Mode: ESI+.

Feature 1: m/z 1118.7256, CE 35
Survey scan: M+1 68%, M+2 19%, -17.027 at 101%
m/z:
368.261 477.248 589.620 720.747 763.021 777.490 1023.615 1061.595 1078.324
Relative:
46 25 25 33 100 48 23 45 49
Tentative composition C60H96N9O11+. This ion alone may not settle the call. Much of the strong signal is not assigned to this ion. tR 41.8 min.

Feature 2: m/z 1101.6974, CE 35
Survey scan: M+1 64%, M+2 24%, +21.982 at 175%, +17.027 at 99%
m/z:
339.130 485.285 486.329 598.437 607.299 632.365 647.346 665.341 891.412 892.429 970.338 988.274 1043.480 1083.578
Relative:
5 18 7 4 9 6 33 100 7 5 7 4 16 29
Tentatively Aureobasidin A, CCC(C)C1NC(=O)C2CCCN2C(=O)C(Cc2ccccc2)N(C)C(=O)C(Cc2ccccc2)NC(=O)C(C(C)C)N(C)C(=O)C(C(C)CC)OC(=O)C(C(C)(C)O)N(C)C(=O)C(CC(C)C)NC(=O)C(C(C)C)N(C)C1=O or a related isomer (C60H92N8O11, [M+H]+). A better scan would help confirm this. tR 41.8 min.
Structure candidates for C60H92N8O11 [M+H]+, most likely first: Aureobasidin A, CCC(C)C1NC(=O)C2CCCN2C(=O)C(Cc2ccccc2)N(C)C(=O)C(Cc2ccccc2)NC(=O)C(C(C)C)N(C)C(=O)C(C(C)CC)OC(=O)C(C(C)(C)O)N(C)C(=O)C(CC(C)C)NC(=O)C(C(C)C)N(C)C1=O, p=52% | CCC(C)C1OC(=O)C(C(C)(C)O)N(C)C(=O)C(CC(C)C)NC(=O)C(C(C)C)N(C)C(=O)C(CC(C)C)NC(=O)C2CCCN2C(=O)C(Cc2ccccc2)N(C)C(=O)C(Cc2ccccc2)NC(=O)C(C(C)C)N(C)C1=O, p=4% | other, p=44%

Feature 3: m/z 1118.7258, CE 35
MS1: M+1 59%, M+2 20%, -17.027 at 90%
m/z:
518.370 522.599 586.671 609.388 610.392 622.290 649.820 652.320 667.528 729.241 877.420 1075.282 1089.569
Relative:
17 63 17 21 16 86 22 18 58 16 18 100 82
Tentative composition C60H96N9O11+. This ion alone may not settle the call. Much of the strong signal is not assigned to this ion. tR 41.8 min.

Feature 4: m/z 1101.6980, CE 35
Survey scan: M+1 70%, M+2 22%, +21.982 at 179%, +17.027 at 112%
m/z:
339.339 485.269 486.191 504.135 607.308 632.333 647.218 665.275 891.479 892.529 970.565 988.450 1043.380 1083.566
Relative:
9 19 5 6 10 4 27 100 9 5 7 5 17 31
Tentatively Aureobasidin A, CCC(C)C1NC(=O)C2CCCN2C(=O)C(Cc2ccccc2)N(C)C(=O)C(Cc2ccccc2)NC(=O)C(C(C)C)N(C)C(=O)C(C(C)CC)OC(=O)C(C(C)(C)O)N(C)C(=O)C(CC(C)C)NC(=O)C(C(C)C)N(C)C1=O or a related isomer (C60H92N8O11, [M+H]+). A better scan would help confirm this. tR 41.8 min.
Peaks: 339.339: C21H43N2O+ | 891.479: C47H67N6O11+ | 970.565: C53H76N7O10+
Structure candidates for C60H92N8O11 [M+H]+, most likely first: Aureobasidin A, CCC(C)C1NC(=O)C2CCCN2C(=O)C(Cc2ccccc2)N(C)C(=O)C(Cc2ccccc2)NC(=O)C(C(C)C)N(C)C(=O)C(C(C)CC)OC(=O)C(C(C)(C)O)N(C)C(=O)C(CC(C)C)NC(=O)C(C(C)C)N(C)C1=O, p=52% | CCC(C)C1OC(=O)C(C(C)(C)O)N(C)C(=O)C(CC(C)C)NC(=O)C(C(C)C)N(C)C(=O)C(CC(C)C)NC(=O)C2CCCN2C(=O)C(Cc2ccccc2)N(C)C(=O)C(Cc2ccccc2)NC(=O)C(C(C)C)N(C)C1=O, p=4% | other, p=44%

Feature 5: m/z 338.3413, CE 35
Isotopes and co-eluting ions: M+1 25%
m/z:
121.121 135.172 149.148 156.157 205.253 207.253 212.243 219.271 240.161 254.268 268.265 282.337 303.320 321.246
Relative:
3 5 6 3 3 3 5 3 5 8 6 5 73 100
Tentative composition C22H44NO+. A better scan would help confirm this. Much of the strong signal is not assigned to this ion. tR 41.8 min.

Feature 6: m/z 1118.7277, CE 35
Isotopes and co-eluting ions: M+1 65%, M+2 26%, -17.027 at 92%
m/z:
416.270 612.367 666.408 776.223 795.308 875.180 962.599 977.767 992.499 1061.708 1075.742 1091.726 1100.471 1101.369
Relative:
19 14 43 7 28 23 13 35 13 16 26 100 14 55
Tentative composition C60H96N9O11+. This ion alone may not settle the call. Much of the strong signal is not assigned to this ion. tR 41.8 min.

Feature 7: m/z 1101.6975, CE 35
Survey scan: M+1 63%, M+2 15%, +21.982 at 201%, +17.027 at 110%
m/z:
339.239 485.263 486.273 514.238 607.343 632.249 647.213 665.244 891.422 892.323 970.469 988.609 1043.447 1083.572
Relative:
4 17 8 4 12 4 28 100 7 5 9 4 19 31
Tentatively Aureobasidin A, CCC(C)C1NC(=O)C2CCCN2C(=O)C(Cc2ccccc2)N(C)C(=O)C(Cc2ccccc2)NC(=O)C(C(C)C)N(C)C(=O)C(C(C)CC)OC(=O)C(C(C)(C)O)N(C)C(=O)C(CC(C)C)NC(=O)C(C(C)C)N(C)C1=O or a related isomer (C60H92N8O11, [M+H]+). tR 41.9 min.
Peaks: 647.213: C31H31N6O10+ | 665.244: C33H37N4O11+
Structure candidates for C60H92N8O11 [M+H]+, most likely first: Aureobasidin A, CCC(C)C1NC(=O)C2CCCN2C(=O)C(Cc2ccccc2)N(C)C(=O)C(Cc2ccccc2)NC(=O)C(C(C)C)N(C)C(=O)C(C(C)CC)OC(=O)C(C(C)(C)O)N(C)C(=O)C(CC(C)C)NC(=O)C(C(C)C)N(C)C1=O, p=56% | other, p=44%

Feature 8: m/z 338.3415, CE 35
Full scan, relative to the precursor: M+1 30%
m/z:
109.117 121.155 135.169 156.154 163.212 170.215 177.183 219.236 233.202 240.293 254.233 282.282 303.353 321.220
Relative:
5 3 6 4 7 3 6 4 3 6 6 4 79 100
Tentative composition C22H44NO+. A better scan would help confirm this. Much of the strong signal is not assigned to this ion. tR 42.0 min.

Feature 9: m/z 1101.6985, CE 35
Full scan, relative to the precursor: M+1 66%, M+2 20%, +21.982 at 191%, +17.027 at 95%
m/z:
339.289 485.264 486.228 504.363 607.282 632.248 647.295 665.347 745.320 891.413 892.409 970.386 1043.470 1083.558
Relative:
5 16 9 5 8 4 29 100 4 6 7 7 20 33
Tentatively Aureobasidin A, CCC(C)C1NC(=O)C2CCCN2C(=O)C(Cc2ccccc2)N(C)C(=O)C(Cc2ccccc2)NC(=O)C(C(C)C)N(C)C(=O)C(C(C)CC)OC(=O)C(C(C)(C)O)N(C)C(=O)C(CC(C)C)NC(=O)C(C(C)C)N(C)C1=O or a related isomer (C60H92N8O11, [M+H]+). tR 42.0 min.
Structure candidates for C60H92N8O11 [M+H]+, most likely first: Aureobasidin A, CCC(C)C1NC(=O)C2CCCN2C(=O)C(Cc2ccccc2)N(C)C(=O)C(Cc2ccccc2)NC(=O)C(C(C)C)N(C)C(=O)C(C(C)CC)OC(=O)C(C(C)(C)O)N(C)C(=O)C(CC(C)C)NC(=O)C(C(C)C)N(C)C1=O, p=57% | other, p=43%

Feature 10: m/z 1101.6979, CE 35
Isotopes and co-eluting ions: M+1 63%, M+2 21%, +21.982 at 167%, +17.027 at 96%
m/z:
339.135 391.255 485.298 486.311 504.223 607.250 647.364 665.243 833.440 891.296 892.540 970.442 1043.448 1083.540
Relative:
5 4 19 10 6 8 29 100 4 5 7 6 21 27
Tentatively Aureobasidin A, CCC(C)C1NC(=O)C2CCCN2C(=O)C(Cc2ccccc2)N(C)C(=O)C(Cc2ccccc2)NC(=O)C(C(C)C)N(C)C(=O)C(C(C)CC)OC(=O)C(C(C)(C)O)N(C)C(=O)C(CC(C)C)NC(=O)C(C(C)C)N(C)C1=O or a related isomer (C60H92N8O11, [M+H]+). tR 42.0 min.
Peaks: 665.243: C33H37N4O11+
Structure candidates for C60H92N8O11 [M+H]+, most likely first: Aureobasidin A, CCC(C)C1NC(=O)C2CCCN2C(=O)C(Cc2ccccc2)N(C)C(=O)C(Cc2ccccc2)NC(=O)C(C(C)C)N(C)C(=O)C(C(C)CC)OC(=O)C(C(C)(C)O)N(C)C(=O)C(CC(C)C)NC(=O)C(C(C)C)N(C)C1=O, p=56% | other, p=44%

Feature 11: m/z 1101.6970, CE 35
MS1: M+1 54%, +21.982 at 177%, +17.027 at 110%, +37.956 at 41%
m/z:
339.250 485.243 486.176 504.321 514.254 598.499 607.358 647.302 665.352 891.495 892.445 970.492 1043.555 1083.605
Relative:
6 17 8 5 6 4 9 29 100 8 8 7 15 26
Tentatively Aureobasidin A, CCC(C)C1NC(=O)C2CCCN2C(=O)C(Cc2ccccc2)N(C)C(=O)C(Cc2ccccc2)NC(=O)C(C(C)C)N(C)C(=O)C(C(C)CC)OC(=O)C(C(C)(C)O)N(C)C(=O)C(CC(C)C)NC(=O)C(C(C)C)N(C)C1=O or a related isomer (C60H92N8O11, [M+H]+). tR 42.1 min.
Structure candidates for C60H92N8O11 [M+H]+, most likely first: Aureobasidin A, CCC(C)C1NC(=O)C2CCCN2C(=O)C(Cc2ccccc2)N(C)C(=O)C(Cc2ccccc2)NC(=O)C(C(C)C)N(C)C(=O)C(C(C)CC)OC(=O)C(C(C)(C)O)N(C)C(=O)C(CC(C)C)NC(=O)C(C(C)C)N(C)C1=O, p=56% | other, p=44%

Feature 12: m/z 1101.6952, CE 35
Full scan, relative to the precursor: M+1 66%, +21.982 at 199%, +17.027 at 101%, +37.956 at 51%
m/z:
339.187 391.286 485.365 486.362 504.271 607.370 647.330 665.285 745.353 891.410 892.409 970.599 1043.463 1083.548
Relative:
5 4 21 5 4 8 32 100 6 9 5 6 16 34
Tentatively Aureobasidin A, CCC(C)C1NC(=O)C2CCCN2C(=O)C(Cc2ccccc2)N(C)C(=O)C(Cc2ccccc2)NC(=O)C(C(C)C)N(C)C(=O)C(C(C)CC)OC(=O)C(C(C)(C)O)N(C)C(=O)C(CC(C)C)NC(=O)C(C(C)C)N(C)C1=O or a related isomer (C60H92N8O11, [M+H]+). A better scan would help confirm this. tR 42.1 min.
Structure candidates for C60H92N8O11 [M+H]+, most likely first: Aureobasidin A, CCC(C)C1NC(=O)C2CCCN2C(=O)C(Cc2ccccc2)N(C)C(=O)C(Cc2ccccc2)NC(=O)C(C(C)C)N(C)C(=O)C(C(C)CC)OC(=O)C(C(C)(C)O)N(C)C(=O)C(CC(C)C)NC(=O)C(C(C)C)N(C)C1=O, p=52% | CCC(C)C1OC(=O)C(C(C)(C)O)N(C)C(=O)C(CC(C)C)NC(=O)C(C(C)C)N(C)C(=O)C(CC(C)C)NC(=O)C2CCCN2C(=O)C(Cc2ccccc2)N(C)C(=O)C(Cc2ccccc2)NC(=O)C(C(C)C)N(C)C1=O, p=4% | other, p=44%

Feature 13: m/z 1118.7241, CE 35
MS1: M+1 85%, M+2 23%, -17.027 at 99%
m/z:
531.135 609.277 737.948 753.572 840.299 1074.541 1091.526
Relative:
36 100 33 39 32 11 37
Tentative composition C60H96N9O11+. This ion alone may not settle the call. Much of the strong signal is not assigned to this ion. tR 42.1 min.

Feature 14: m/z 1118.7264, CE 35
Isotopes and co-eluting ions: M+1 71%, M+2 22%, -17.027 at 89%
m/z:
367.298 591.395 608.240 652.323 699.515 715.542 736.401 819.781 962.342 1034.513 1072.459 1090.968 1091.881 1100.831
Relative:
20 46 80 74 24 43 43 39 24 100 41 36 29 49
Tentative composition C60H96N9O11+. This ion alone may not settle the call. Much of the strong signal is not assigned to this ion. tR 42.2 min.

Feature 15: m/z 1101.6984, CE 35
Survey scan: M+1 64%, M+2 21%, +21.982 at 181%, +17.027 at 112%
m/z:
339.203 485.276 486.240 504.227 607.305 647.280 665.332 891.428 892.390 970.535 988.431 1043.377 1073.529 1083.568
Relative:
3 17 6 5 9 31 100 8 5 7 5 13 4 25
Tentatively Aureobasidin A, CCC(C)C1NC(=O)C2CCCN2C(=O)C(Cc2ccccc2)N(C)C(=O)C(Cc2ccccc2)NC(=O)C(C(C)C)N(C)C(=O)C(C(C)CC)OC(=O)C(C(C)(C)O)N(C)C(=O)C(CC(C)C)NC(=O)C(C(C)C)N(C)C1=O or a related isomer (C60H92N8O11, [M+H]+). A better scan would help confirm this. tR 42.2 min.
Structure candidates for C60H92N8O11 [M+H]+, most likely first: Aureobasidin A, CCC(C)C1NC(=O)C2CCCN2C(=O)C(Cc2ccccc2)N(C)C(=O)C(Cc2ccccc2)NC(=O)C(C(C)C)N(C)C(=O)C(C(C)CC)OC(=O)C(C(C)(C)O)N(C)C(=O)C(CC(C)C)NC(=O)C(C(C)C)N(C)C1=O, p=52% | CCC(C)C1OC(=O)C(C(C)(C)O)N(C)C(=O)C(CC(C)C)NC(=O)C(C(C)C)N(C)C(=O)C(CC(C)C)NC(=O)C2CCCN2C(=O)C(Cc2ccccc2)N(C)C(=O)C(Cc2ccccc2)NC(=O)C(C(C)C)N(C)C1=O, p=4% | other, p=44%

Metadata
Organism listed for the study: Brassica oleracea var. capitata
Acquired on: LTQ-FT (Thermo Fisher Scientific)
Sample metadata: tissue: leaf; organism: Brassica oleracea var. capitata; cultivar: Kanpachi
Study: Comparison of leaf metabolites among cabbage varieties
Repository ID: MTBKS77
